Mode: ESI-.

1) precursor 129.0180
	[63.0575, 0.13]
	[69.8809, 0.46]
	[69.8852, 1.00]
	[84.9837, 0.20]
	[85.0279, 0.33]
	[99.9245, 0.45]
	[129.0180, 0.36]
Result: Reads as inorganic or metal-containing ion. (p = 0.80) The spectrum may be mixed. RT = 414 s Energy setting: 21.5.

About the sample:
Organism: Solanum lycopersicum
MS platform: Thermo Q Exactive Plus Orbitrap
Preparation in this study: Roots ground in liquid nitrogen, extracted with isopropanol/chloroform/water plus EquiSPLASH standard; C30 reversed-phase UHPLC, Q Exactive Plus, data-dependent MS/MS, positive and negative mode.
Method: C30 reversed phase, negative mode
Treatment: hypoxia (48 h waterlogging)
Strain: Moneymaker
Material: roots
Extract: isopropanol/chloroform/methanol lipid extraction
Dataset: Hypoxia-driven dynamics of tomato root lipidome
